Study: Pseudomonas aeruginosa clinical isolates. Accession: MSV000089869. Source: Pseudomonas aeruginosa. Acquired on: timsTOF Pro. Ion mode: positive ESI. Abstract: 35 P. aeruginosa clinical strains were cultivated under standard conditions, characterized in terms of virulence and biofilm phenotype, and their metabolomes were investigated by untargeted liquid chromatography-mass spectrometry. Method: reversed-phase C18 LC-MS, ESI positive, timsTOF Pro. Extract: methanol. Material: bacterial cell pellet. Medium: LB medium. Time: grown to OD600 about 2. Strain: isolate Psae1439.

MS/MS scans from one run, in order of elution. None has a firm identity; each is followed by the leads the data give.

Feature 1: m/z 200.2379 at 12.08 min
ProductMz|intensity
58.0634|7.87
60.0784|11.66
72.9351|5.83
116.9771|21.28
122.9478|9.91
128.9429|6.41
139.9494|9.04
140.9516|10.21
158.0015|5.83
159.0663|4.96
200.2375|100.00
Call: The ion is C13H30N+. This scan alone may not settle the call.

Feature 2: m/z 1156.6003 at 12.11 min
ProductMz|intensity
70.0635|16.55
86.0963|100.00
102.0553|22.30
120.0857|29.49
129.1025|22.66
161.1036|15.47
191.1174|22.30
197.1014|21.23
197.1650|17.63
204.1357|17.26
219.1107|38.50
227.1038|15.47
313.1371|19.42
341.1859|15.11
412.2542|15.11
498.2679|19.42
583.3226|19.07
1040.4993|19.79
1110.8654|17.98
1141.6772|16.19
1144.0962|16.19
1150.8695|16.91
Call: By mass alone: 129.1025 C6H13N2O+, 102.0553 C4H8NO2+, 86.0963 C5H12N+. Possible markers: 86.0963 (leucine or isoleucine immonium).

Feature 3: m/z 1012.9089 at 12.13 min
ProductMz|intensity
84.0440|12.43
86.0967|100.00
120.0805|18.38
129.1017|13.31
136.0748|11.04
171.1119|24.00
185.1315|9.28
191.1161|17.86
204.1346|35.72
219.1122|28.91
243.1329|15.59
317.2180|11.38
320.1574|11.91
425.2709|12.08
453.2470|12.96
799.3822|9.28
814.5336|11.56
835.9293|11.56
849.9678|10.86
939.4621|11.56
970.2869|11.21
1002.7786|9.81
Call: By mass alone: 120.0805 C8H10N+, 86.0967 C5H12N+, 84.0440 C4H6NO+. Possible markers: 120.0805 (phenylalanine immonium), 86.0967 (leucine or isoleucine immonium).

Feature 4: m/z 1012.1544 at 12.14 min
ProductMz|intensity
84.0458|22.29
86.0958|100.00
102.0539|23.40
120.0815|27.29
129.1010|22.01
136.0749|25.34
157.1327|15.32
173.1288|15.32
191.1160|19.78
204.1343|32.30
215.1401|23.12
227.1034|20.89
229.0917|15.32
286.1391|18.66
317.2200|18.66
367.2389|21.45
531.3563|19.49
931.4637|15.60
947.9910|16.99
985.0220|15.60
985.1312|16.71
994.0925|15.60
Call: By mass alone: 173.1288 C8H17N2O2+, 120.0815 C8H10N+, 86.0958 C5H12N+. Possible markers: 120.0815 (phenylalanine immonium), 86.0958 (leucine or isoleucine immonium).

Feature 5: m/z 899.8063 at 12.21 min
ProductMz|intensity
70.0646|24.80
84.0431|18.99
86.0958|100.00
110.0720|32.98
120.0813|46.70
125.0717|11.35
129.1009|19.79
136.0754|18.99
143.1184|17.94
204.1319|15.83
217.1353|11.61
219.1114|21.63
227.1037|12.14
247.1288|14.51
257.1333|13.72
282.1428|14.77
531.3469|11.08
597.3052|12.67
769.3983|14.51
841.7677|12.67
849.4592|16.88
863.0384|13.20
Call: By mass alone: 143.1184 C7H15N2O+, 125.0717 C6H9N2O+, 120.0813 C8H10N+, 86.0958 C5H12N+, 70.0646 C4H8N+. Possible markers: 120.0813 (phenylalanine immonium), 86.0958 (leucine or isoleucine immonium), 70.0646 (proline immonium).

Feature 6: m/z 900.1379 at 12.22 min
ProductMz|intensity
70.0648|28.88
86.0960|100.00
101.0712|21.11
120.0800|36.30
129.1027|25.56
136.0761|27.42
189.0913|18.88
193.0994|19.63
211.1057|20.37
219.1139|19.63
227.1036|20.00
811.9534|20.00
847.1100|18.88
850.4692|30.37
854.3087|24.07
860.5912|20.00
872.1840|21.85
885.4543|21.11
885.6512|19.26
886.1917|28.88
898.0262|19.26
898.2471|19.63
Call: By mass alone: 136.0761 C8H10NO+, 129.1027 C6H13N2O+, 101.0712 C4H9N2O+, 86.0960 C5H12N+, 70.0648 C4H8N+. Possible markers: 136.0761 (tyrosine immonium), 86.0960 (leucine or isoleucine immonium), 70.0648 (proline immonium).

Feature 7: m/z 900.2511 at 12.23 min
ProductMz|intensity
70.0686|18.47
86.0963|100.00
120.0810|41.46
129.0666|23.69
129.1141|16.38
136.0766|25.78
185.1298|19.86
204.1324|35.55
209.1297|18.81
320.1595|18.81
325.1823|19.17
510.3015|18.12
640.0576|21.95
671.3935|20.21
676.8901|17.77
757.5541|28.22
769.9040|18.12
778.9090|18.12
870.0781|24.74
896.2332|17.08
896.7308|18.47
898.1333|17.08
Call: By mass alone: 136.0766 C8H10NO+, 120.0810 C8H10N+, 86.0963 C5H12N+. Possible markers: 136.0766 (tyrosine immonium), 120.0810 (phenylalanine immonium), 86.0963 (leucine or isoleucine immonium).

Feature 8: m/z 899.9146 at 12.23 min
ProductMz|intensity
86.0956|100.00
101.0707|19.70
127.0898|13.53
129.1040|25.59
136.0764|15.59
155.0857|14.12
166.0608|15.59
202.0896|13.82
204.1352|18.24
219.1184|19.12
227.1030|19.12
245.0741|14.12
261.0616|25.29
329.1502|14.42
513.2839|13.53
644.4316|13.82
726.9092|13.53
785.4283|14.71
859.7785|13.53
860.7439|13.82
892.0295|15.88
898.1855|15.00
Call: By mass alone: 155.0857 C12H11+, 136.0764 C8H10NO+, 101.0707 C4H9N2O+. Possible markers: 136.0764 (tyrosine immonium).

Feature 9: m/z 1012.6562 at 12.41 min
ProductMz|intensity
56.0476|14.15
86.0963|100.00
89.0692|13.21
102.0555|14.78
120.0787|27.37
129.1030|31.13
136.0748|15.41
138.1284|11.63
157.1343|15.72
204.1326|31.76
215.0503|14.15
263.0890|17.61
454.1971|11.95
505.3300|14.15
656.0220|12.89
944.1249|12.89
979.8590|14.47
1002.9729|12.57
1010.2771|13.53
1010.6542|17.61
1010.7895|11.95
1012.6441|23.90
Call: By mass alone: 157.1343 C8H17N2O+, 138.1284 C9H16N+, 129.1030 C6H13N2O+, 102.0555 C4H8NO2+, 86.0963 C5H12N+. Possible markers: 86.0963 (leucine or isoleucine immonium).

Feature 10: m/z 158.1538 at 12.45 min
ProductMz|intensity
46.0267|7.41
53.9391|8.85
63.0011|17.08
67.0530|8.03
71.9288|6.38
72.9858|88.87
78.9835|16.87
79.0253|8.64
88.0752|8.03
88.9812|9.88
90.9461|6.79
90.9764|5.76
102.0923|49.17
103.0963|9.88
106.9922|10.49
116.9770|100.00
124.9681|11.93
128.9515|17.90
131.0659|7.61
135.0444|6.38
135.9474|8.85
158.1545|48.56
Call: C9H20NO+; most likely C9H19NO as [M+H]+. No structure assigned. Some main peaks are unassigned, so the spectrum may be mixed.

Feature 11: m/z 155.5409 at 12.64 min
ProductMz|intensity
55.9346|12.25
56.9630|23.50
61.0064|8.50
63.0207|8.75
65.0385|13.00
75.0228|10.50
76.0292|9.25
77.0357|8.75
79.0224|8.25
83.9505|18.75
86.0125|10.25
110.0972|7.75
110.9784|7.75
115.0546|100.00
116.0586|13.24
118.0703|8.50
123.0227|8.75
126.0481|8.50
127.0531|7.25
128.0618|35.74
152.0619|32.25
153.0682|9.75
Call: Unassigned.

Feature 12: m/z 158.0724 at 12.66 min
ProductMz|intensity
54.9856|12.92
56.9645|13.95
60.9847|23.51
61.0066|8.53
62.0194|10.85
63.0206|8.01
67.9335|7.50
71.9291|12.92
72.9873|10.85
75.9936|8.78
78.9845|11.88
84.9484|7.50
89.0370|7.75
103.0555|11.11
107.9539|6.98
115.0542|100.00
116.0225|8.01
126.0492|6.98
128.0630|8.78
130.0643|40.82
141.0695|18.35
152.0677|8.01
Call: By mass alone: 141.0695 C11H9+, 115.0542 C9H7+.

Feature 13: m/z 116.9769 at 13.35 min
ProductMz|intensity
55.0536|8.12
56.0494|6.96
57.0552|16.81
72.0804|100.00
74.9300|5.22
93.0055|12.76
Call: Ion formula probably C2H6KOS+. Another ion of the same compound would help confirm this. Some main peaks are unassigned, so the spectrum may be mixed.

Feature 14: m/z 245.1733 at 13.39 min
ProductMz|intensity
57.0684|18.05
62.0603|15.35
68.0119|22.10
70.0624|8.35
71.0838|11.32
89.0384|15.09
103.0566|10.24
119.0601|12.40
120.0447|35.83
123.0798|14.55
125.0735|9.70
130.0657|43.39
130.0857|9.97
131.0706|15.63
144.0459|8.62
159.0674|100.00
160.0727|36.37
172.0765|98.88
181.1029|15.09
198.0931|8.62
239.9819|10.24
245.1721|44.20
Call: Ion formula probably C16H22NO+. The selected precursor is its M+1 isotope peak. Estimated probability 0.74.

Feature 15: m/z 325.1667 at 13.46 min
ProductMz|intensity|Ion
83.0212|5.94|
88.9975|6.32|
98.9849|4.79|
100.0246|5.55|
120.0681|6.71|
127.0355|7.66|
140.0492|31.23|C10H6N+
141.0527|11.49|
143.9726|6.90|
147.9145|7.66|
156.9537|6.51|
167.0597|73.93|C11H7N2+
172.0458|13.99|
187.0976|6.71|C10H11N4+
195.0606|17.24|
216.9481|6.13|
276.9708|6.32|
280.1449|100.00|C17H18N3O+
281.1474|12.65|
299.1698|4.98|
308.1463|6.32|
322.8701|6.90|
Call: C18H21N4O2+; most likely C18H20N4O2 as [M+H]+. No structure assigned. Estimated probability 0.87.
